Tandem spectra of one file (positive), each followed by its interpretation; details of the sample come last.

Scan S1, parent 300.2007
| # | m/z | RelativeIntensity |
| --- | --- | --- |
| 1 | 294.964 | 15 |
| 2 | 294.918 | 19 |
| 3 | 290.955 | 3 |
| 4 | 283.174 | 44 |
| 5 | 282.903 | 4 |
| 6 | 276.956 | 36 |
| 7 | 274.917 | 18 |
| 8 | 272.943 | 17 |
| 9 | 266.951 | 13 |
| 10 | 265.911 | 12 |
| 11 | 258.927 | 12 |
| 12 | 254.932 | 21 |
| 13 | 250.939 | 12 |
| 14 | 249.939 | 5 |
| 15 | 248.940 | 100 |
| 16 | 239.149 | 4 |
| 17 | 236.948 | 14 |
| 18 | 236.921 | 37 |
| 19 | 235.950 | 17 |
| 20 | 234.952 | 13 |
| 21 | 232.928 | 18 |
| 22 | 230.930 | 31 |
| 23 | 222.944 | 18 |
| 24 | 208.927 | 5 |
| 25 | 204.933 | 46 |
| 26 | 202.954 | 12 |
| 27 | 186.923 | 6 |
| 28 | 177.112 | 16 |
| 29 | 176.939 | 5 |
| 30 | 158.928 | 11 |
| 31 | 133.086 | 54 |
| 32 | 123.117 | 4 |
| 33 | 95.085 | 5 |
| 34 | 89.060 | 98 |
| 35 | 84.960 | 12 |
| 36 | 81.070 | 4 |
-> Ion formula C12H30NO7+; adduct and structure open. Much of the strong signal is not assigned to this ion. Observed at 3.1 min.

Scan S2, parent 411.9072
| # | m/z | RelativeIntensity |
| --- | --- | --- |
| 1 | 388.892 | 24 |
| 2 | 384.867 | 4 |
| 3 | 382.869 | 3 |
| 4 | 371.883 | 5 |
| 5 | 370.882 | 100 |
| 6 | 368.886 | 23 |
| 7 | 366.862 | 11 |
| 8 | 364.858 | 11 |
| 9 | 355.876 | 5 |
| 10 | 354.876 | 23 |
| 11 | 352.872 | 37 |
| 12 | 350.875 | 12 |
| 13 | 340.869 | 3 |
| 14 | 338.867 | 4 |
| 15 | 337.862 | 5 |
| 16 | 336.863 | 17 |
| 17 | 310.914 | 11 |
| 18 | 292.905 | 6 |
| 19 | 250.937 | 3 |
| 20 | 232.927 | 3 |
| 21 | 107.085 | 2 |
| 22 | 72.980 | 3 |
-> Likely inorganic or metal-containing ion. (p = 0.80). Observed at 3.2 min.

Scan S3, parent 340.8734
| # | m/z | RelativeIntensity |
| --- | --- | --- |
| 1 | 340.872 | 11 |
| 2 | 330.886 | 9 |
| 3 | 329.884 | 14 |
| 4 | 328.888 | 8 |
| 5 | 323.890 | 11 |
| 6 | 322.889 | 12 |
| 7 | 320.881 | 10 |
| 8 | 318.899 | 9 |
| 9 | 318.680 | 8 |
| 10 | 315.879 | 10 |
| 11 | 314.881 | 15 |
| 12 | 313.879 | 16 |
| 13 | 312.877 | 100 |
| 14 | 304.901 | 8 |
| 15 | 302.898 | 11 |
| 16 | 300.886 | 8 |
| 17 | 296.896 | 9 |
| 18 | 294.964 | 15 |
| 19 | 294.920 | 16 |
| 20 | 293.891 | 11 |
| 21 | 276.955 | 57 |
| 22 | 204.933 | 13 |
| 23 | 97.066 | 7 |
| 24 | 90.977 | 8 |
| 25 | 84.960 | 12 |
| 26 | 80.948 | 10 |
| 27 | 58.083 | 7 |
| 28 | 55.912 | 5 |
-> Likely inorganic or metal-containing ion. (p = 0.65). Observed at 3.1 min.

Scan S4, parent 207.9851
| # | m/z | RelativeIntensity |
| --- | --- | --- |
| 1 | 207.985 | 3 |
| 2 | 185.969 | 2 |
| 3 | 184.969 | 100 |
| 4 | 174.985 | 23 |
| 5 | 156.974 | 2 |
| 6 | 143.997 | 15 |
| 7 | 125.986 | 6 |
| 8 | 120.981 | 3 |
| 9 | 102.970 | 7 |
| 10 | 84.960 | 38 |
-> Likely inorganic or metal-containing ion. (p = 0.80). Observed at 3.1 min.

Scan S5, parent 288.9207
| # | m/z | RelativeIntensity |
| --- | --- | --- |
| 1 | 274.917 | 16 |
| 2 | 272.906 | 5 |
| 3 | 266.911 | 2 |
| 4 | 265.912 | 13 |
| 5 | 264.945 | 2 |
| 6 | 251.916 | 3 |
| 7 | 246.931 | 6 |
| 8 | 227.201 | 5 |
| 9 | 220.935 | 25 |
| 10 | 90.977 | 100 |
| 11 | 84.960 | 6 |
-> Likely inorganic or metal-containing ion. (p = 0.80). Observed at 3.2 min.

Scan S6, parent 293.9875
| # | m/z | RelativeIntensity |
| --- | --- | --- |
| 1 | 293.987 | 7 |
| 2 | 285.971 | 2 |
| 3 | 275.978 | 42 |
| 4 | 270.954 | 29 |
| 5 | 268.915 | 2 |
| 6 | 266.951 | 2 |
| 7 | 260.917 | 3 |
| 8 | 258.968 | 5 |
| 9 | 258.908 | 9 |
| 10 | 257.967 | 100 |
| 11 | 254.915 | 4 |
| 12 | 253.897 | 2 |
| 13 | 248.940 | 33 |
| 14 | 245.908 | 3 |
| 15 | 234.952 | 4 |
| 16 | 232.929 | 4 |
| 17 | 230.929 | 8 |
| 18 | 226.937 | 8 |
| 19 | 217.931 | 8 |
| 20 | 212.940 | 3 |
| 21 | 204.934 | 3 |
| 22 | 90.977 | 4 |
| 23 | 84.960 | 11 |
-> Likely inorganic or metal-containing ion. (p = 0.80). Observed at 3.1 min.

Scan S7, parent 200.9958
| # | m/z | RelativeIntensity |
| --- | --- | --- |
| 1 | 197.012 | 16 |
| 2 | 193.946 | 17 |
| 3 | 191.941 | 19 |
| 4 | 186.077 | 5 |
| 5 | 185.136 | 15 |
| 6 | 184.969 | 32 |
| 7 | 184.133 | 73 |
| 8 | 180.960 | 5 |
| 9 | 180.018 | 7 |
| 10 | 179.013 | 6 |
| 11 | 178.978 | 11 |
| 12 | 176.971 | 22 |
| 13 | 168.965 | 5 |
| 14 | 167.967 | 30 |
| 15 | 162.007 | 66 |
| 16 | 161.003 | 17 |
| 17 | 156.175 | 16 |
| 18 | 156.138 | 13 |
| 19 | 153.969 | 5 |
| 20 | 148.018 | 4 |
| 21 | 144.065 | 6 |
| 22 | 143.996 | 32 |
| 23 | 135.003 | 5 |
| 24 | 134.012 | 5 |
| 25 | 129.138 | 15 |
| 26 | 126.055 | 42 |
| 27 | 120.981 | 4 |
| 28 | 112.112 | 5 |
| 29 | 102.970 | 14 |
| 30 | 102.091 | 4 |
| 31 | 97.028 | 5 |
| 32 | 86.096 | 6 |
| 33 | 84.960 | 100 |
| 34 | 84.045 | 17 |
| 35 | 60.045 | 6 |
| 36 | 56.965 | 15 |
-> Likely inorganic or metal-containing ion. This scan alone may not settle the call. (p = 0.78). Observed at 3.2 min.

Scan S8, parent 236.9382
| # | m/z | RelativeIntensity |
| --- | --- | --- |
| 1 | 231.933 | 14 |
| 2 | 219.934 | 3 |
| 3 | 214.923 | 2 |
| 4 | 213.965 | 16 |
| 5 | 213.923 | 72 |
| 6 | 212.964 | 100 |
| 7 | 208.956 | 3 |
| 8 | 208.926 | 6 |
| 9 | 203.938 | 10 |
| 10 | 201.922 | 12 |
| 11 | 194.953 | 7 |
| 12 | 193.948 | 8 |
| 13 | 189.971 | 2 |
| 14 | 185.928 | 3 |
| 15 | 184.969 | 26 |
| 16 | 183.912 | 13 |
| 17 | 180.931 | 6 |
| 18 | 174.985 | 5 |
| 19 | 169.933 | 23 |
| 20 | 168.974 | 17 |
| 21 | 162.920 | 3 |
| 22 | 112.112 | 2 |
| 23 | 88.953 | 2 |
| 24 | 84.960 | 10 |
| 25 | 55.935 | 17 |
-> Likely inorganic or metal-containing ion. (p = 0.80). Observed at 3.2 min.

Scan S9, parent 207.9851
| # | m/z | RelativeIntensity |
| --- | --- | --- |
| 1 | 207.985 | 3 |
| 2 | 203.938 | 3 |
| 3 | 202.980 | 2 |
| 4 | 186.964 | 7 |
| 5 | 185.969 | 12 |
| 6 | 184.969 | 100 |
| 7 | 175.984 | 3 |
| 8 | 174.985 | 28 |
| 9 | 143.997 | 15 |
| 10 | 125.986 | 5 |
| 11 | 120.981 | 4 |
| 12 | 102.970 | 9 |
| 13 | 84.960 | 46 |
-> Likely inorganic or metal-containing ion. (p = 0.80). Observed at 3.2 min.

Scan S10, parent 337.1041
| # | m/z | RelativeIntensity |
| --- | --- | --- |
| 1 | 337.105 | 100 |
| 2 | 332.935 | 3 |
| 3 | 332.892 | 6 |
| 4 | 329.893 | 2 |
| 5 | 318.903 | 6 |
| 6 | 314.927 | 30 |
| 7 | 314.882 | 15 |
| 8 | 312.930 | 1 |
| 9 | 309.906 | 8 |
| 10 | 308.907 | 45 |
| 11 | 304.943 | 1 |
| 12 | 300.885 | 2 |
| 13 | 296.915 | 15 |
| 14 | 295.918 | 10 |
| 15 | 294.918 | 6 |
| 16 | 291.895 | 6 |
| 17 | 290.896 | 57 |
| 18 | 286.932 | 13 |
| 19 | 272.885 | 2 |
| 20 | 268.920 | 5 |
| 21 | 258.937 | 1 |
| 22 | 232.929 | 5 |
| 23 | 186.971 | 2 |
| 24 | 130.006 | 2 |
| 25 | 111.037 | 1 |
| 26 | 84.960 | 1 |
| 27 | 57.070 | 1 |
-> Ion formula C18H18NaO5+; adduct and structure open. This ion alone may not settle the call. Much of the strong signal is not assigned to this ion. Observed at 3.2 min.

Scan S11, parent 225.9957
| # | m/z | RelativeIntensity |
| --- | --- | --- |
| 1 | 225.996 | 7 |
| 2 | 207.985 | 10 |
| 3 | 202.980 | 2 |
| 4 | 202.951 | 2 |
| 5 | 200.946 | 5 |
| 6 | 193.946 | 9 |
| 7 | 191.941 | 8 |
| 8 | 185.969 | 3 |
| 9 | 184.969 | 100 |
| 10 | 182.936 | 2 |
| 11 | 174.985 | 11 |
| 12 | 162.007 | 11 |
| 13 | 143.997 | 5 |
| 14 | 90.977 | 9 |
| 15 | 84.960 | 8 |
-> Likely inorganic or metal-containing ion. (p = 0.80). Observed at 3.2 min.

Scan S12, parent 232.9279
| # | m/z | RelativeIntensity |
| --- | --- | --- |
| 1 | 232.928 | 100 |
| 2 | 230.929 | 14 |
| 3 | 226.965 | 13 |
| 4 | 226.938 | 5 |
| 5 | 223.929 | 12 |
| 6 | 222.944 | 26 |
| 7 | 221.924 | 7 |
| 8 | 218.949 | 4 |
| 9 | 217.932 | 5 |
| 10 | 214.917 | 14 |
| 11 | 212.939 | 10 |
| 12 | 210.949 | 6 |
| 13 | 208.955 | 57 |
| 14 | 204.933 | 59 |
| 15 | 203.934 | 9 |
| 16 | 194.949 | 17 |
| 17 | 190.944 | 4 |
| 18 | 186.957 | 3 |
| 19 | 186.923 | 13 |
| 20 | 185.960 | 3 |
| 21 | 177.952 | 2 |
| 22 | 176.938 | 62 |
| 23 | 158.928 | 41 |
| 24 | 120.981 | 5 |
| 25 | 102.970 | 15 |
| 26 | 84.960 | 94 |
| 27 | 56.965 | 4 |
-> Likely inorganic or metal-containing ion. (p = 0.80). Observed at 3.1 min.

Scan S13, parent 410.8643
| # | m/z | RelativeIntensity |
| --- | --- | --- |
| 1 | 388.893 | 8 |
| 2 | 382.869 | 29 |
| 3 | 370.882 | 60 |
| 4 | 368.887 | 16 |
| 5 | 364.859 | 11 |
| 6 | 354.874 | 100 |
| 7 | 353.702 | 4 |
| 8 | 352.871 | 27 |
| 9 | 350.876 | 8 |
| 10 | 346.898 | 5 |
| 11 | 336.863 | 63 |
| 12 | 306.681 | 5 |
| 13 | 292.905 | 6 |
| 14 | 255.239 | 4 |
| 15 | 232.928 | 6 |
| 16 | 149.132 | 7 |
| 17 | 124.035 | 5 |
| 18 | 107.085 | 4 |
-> Likely inorganic or metal-containing ion. (p = 0.80). Observed at 3.1 min.

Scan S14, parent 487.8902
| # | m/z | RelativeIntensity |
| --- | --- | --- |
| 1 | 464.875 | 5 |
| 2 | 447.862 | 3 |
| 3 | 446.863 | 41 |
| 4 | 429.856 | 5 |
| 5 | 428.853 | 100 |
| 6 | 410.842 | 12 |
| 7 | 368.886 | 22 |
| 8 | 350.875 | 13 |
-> Likely inorganic or metal-containing ion. (p = 0.80). Observed at 3.1 min.

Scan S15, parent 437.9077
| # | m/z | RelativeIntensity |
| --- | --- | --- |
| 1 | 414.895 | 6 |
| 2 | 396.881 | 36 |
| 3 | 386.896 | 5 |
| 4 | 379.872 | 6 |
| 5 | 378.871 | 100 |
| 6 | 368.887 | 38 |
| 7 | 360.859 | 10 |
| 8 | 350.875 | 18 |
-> Likely inorganic or metal-containing ion. (p = 0.80). Observed at 3.1 min.

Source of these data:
MS platform: Q Exactive
Study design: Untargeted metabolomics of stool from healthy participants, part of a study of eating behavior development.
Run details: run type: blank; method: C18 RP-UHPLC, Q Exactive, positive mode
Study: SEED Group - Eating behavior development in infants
Tags: Metabolomics
Repository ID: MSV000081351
